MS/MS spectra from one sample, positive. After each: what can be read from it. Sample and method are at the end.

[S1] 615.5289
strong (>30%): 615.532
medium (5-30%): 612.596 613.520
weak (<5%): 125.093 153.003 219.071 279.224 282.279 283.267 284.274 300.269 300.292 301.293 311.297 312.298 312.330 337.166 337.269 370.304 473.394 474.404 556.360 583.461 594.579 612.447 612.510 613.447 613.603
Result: Best ion formula, uncertain: C40H71O4+. A better scan would help confirm this. Eluted at 771 s.

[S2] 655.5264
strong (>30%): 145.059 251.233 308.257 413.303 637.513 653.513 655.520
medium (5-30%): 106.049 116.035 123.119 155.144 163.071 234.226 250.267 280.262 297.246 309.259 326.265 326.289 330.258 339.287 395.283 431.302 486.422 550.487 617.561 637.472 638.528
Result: The ion is C37H71N2O7+. A better scan would help confirm this. Eluted at 792 s.

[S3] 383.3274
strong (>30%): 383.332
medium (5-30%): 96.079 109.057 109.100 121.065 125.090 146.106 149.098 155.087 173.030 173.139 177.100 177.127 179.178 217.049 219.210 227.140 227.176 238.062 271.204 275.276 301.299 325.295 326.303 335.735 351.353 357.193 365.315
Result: Best ion formula, uncertain: C27H43O+. A better scan would help confirm this. Eluted at 772 s.

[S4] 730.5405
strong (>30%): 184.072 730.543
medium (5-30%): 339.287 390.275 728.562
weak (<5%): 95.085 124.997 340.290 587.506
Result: Tentatively the lipid PC 32:2 (C40H76NO8P, [M+H]+). A better scan would help confirm this. Confidence 0.68. Eluted at 778 s.
Fragment ions: 730.543 = C40H77NO8P+ precursor | 587.506 = C38H67O4+ | 339.287 = C21H39O3+ | 184.072 = C5H15NO4P+

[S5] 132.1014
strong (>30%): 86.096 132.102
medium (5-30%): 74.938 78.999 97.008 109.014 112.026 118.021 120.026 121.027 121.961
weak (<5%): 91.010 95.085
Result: C6H14NO2+; most likely C6H13NO2 as [M+H]+. No structure assigned. Class: Carboxylic acids and derivatives. Confidence 0.85. Eluted at 759 s.
Fragment ions: 132.102 = C6H14NO2+ precursor | 86.096 = C5H12N+ (loss of CH2O2)
Candidates for C6H13NO2 [M+H]+, with the chance of each: Leucine, CC(C)CC(N)C(=O)O, p=0.23 | Isoleucine, CCC(C)C(N)C(=O)O, p=0.05 | something else, p=0.72

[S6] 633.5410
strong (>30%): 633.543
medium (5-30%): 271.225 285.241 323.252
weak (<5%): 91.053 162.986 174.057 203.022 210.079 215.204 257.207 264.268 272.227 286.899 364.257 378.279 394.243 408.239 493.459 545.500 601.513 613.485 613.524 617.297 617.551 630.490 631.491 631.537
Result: Precursor loses CH4O to 601.513. Eluted at 774 s.

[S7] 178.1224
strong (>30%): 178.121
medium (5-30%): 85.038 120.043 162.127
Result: C11H16NO+; most likely C11H15NO as [M+H]+. No structure assigned. Eluted at 767 s.

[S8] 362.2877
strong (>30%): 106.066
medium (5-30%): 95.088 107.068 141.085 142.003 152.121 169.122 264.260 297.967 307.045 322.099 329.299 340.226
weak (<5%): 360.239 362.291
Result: Best ion formula, uncertain: C19H40NO5+. May be an in-source fragment. Confidence 0.77. Eluted at 764 s.
Fragment ions: 362.291 = C19H40NO5+ precursor | 169.122 = C10H17O2+ | 106.066 = C7H8N+

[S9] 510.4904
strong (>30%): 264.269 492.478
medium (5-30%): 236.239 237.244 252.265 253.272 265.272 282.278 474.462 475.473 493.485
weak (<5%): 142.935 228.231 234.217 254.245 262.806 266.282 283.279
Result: Tentatively the lipid Cer 32:1;O2 (C32H63NO3, [M+H]+). Confidence 0.56. Eluted at 784 s.
Fragment ions: 492.478 = C32H62NO2+ (loss of H2O) | 474.462 = C32H60NO+ (loss of 2 H2O) | 282.278 = C18H36NO+ | 264.269 = C18H34N+ | 254.245 = C16H32NO+ | 228.231 = C14H30NO+

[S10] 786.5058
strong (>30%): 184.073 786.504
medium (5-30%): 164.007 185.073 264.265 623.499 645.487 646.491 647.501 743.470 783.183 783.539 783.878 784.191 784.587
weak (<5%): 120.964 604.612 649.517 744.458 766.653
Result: Best ion formula, uncertain: C43H74NNaO8P+. Class: Glycerophospholipids. Confidence 0.81. Eluted at 771 s.
Fragment ions: 786.504 = C43H74NNaO8P+ precursor | 264.265 = C16H35NNa+ | 164.007 = C2H8NNaO4P+

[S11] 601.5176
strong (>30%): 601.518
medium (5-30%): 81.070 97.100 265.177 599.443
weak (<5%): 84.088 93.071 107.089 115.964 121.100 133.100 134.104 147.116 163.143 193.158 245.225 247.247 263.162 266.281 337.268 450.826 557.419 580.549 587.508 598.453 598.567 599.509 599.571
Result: Best ion formula, uncertain: C39H69O4+. Eluted at 788 s.

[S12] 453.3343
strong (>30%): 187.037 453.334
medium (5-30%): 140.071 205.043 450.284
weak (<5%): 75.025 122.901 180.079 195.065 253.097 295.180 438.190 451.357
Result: Best ion formula, uncertain: C30H45O3+. Confidence 0.64. Eluted at 777 s.
Fragment ions: 453.334 = C30H45O3+ precursor | 187.037 = C11H7O3+

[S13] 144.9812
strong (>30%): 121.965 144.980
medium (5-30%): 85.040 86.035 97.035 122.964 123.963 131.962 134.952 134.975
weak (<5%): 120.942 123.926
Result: Reads as inorganic or metal-containing ion. Confidence 0.80. Eluted at 761 s.

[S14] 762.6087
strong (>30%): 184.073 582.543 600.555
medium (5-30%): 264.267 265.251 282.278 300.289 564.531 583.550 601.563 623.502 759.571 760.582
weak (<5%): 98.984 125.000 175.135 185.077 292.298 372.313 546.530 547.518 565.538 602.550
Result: Precursor loses C6H10O5 to 600.555, C6H12O6 to 582.543. Eluted at 761 s.

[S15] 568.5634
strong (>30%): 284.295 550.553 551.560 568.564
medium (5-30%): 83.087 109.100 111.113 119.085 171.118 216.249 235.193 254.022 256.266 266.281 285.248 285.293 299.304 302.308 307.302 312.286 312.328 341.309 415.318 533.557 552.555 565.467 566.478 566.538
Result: Probably Cer 36:0;O2, C36H73NO3, as [M+H]+. Confidence 0.88. Eluted at 780 s.
Fragment ions: 568.564 = C36H74NO3+ precursor | 550.553 = C36H72NO2+ (loss of H2O) | 312.286 = C19H38NO2+ | 284.295 = C18H38NO+ | 119.085 = C9H11+ | 109.100 = C8H13+ | 83.087 = C6H11+

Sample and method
Organism: Mus musculus
MS platform: maXis
This injection: antibiotics: none; extract: ethanol-water (9:1); genotype: wild type; time: 11 months; health: NASH, obesity, HCC; material: feces; treatment: high-fat diet; method: reverse phase C18, ESI positive, maXis Impact HD; strain: C57Bl/6
Title: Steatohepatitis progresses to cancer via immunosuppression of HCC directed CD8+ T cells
